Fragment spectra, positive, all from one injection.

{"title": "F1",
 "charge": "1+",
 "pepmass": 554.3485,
 "peaks": {"59.0613": 749, "86.0972": [207, "C5H12N+"], "88.1128": [110, "C5H14N+"], "102.1284": [125, "C6H16N+"], "104.1077": [632, "C5H14NO+"], "125.0002": [100, "C2H6O4P+"], "184.0738": 999, "403.1873": 76, "518.3256": [215, "C26H49NO7P+"], "536.3351": [259, "C26H51NO8P+"]}}
Annotation: Tentatively the lipid PC 18:0;O (C26H52NO9P, [M+H]+). It comes off at 1.9 min.

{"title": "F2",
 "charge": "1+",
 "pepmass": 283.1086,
 "peaks": {"74.0609": [181, "C3H8NO+"], "89.0605": 347, "109.1019": 183, "119.0497": [587, "C8H7O+"], "194.0373": 358, "205.0168": 999, "237.0430": 758, "241.0971": [177, "C14H13N2O2+"], "247.1691": 175, "283.1122": [156, "precursor"]}}
Annotation: Ion C16H15N2O3+, likely [M+H]+ of C16H14N2O3; structure open. This scan alone may not settle the call. It comes off at 1.9 min.

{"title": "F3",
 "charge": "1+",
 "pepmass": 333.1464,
 "peaks": {"59.0613": [954, "C2H7N2+"], "85.0292": [513, "C4H5O2+"], "97.0655": [246, "C6H9O+"], "113.0602": [229, "C6H9O2+"], "227.1183": [191, "C14H15N2O+"], "240.0898": [168, "C11H14NO5+"], "241.0975": [811, "C14H13N2O2+"], "255.1132": [999, "C15H15N2O2+"], "283.1083": [872, "C16H15N2O3+"], "301.1190": [953, "C16H17N2O4+"]}}
Annotation: Ion formula probably C17H21N2O5+. It comes off at 1.9 min.

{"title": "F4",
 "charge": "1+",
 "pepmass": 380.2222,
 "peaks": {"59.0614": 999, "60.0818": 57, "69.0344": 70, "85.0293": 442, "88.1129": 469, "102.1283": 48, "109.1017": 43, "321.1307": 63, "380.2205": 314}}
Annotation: Ion formula probably C24H30NO3+. Another ion of the same compound would help confirm this. It comes off at 1.9 min.

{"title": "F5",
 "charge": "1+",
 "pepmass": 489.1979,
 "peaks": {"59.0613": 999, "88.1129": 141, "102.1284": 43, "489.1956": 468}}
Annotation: Ion formula probably C20H34NaO12+. Another ion of the same compound would help confirm this. Much of the strong signal is not assigned to this ion. It comes off at 1.9 min.

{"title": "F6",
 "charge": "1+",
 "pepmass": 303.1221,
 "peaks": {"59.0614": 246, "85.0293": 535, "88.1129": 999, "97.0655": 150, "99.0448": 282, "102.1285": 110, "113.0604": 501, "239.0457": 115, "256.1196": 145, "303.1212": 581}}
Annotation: Fragments with one fitting formula: 102.1285 C6H16N+, 88.1129 C5H14N+, 85.0293 C4H5O2+, 59.0614 C2H7N2+. No confident formula. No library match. It comes off at 1.9 min.

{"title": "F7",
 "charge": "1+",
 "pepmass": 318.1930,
 "peaks": {"59.0613": 999, "75.0450": [272, "C3H7O2+"], "85.0292": [321, "C4H5O2+"], "97.0656": [220, "C6H9O+"], "99.0448": [217, "C5H7O2+"], "113.0604": [223, "C6H9O2+"], "123.0810": [105, "C8H11O+"], "159.0808": [152, "C11H11O+"], "256.0969": 114, "283.1086": 93}}
Annotation: Ion formula probably C15H28NO6+. This scan alone may not settle the call. It comes off at 1.9 min.
Chance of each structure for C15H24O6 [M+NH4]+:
- 25% 2-[2-(2-prop-2-enoyloxypropoxy)propoxy]propyl prop-2-enoate, C=CC(=O)OCC(C)OCC(C)OCC(C)OC(=O)C=C
- 8% C=CC(=O)OCC(C)OCC(C)OC(C)COC(=O)C=C
- 5% C=CC(=O)OC(C)COCC(C)OCC(C)OC(=O)C=C
- 62% not listed

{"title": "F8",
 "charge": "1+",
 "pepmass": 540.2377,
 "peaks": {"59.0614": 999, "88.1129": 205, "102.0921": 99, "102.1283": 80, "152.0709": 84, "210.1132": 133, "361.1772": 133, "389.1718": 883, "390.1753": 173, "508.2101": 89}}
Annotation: Fragments with one fitting formula: 102.1283 C6H16N+, 88.1129 C5H14N+, 59.0614 C2H7N2+. No confident formula. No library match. It comes off at 1.9 min.

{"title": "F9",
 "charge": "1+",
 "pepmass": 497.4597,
 "peaks": {"57.0709": [309, "C4H9+"], "59.0613": 999, "71.0864": [403, "C5H11+"], "85.1020": [291, "C6H13+"], "88.1129": 226, "101.0604": [203, "C5H9O2+"], "109.0292": [192, "C6H5O2+"], "111.0446": [173, "C6H7O2+"], "129.0552": [173, "C6H9O3+"], "147.0655": [141, "C6H11O4+"]}}
Annotation: Ion formula C31H61O4+; adduct and structure open. Likely class: Fatty Acyls. This scan alone may not settle the call. It comes off at 1.9 min.

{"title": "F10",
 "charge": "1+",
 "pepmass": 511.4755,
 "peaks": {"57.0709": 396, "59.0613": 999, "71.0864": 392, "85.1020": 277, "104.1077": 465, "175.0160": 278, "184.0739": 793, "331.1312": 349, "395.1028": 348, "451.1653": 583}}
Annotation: Fragments with one fitting formula: 104.1077 C5H14NO+, 85.1020 C6H13+, 71.0864 C5H11+, 59.0613 C2H7N2+, 57.0709 C4H9+. No confident formula. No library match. It comes off at 1.9 min.

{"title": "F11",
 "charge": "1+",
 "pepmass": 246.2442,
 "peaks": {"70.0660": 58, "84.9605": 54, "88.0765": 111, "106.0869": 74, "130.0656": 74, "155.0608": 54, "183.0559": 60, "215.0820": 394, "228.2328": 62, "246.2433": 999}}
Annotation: Ion formula probably C14H32NO2+. This scan alone may not settle the call. It comes off at 1.9 min.

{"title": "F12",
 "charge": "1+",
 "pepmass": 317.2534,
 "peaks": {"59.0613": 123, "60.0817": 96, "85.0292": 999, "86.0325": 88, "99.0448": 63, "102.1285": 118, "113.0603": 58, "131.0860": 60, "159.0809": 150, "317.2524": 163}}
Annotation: Ion formula probably C17H34NO4+. The selected precursor is its M+1 isotope peak. It comes off at 1.9 min.

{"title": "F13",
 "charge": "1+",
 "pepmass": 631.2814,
 "peaks": {"59.0613": [730, "C2H7N2+"], "297.1245": [247, "C17H17N2O3+"], "299.1399": [999, "C17H19N2O3+"], "300.1441": 167, "344.1767": [217, "C22H22N3O+"], "462.2050": [230, "C26H28N3O5+"], "480.2153": [112, "C26H30N3O6+"], "494.1933": [158, "C26H28N3O7+"], "581.2392": [213, "C33H33N4O6+"], "599.2527": [265, "C33H35N4O7+"]}}
Annotation: Ion C34H39N4O8+, likely [M+H]+ of C34H38N4O8; structure open. Likely class: Tetrapyrroles and derivatives. It comes off at 1.9 min.

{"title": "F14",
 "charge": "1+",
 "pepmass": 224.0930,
 "peaks": {"58.0661": [144, "C3H8N+"], "69.0344": [147, "C4H5O+"], "93.0706": [202, "C7H9+"], "102.1285": 172, "121.0655": [95, "C8H9O+"], "164.0709": [102, "C9H10NO2+"], "165.0550": [187, "C9H9O3+"], "177.1098": 149, "196.0611": [999, "C9H10NO4+"], "224.0923": [577, "precursor"]}}
Annotation: Ion formula probably C11H14NO4+. It comes off at 1.9 min.

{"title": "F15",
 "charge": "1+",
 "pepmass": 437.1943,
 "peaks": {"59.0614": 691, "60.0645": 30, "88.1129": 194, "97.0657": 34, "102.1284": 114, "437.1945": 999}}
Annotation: Fragments with one fitting formula: 102.1284 C6H16N+, 88.1129 C5H14N+, 59.0614 C2H7N2+. No confident formula. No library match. It comes off at 1.9 min.

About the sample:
Organism or sample type: Homo sapiens
MS platform: Q-Exactive
Study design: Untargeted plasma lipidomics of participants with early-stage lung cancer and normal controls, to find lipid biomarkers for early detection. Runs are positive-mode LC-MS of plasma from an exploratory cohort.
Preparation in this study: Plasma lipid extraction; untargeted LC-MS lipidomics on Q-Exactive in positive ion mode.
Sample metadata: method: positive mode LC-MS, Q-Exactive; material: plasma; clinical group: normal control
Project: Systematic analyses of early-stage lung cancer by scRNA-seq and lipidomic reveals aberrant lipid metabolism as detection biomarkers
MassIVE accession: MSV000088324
